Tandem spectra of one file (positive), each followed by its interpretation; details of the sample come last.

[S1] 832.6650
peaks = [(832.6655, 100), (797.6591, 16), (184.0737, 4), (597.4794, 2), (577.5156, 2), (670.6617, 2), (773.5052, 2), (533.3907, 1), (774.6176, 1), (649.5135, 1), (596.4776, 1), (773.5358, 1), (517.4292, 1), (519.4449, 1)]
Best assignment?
Ion formula probably C48H91NNaO8+. This ion alone may not settle the call. tR 483 s.

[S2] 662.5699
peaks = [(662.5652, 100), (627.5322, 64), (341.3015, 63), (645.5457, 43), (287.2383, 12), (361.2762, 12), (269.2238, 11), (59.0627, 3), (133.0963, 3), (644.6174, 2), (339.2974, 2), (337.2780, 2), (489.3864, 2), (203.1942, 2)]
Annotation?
Losses from the precursor: NH3 to 645.5457, H2O + NH3 to 627.5322. No confident formula. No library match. tR 485 s.

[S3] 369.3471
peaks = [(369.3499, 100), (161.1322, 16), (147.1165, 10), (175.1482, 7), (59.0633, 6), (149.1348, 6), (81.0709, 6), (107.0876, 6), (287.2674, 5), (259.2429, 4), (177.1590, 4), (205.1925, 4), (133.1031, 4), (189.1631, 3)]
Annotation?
Fragments with one fitting formula: 161.1322 C12H17+, 147.1165 C11H15+. Ranked ion formulas (unconfirmed): C22H45N2O2+ 0.16. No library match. tR 496 s.

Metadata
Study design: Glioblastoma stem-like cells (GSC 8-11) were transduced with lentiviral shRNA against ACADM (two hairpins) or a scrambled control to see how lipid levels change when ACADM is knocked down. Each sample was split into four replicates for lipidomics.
Run type: pooled QC
Project: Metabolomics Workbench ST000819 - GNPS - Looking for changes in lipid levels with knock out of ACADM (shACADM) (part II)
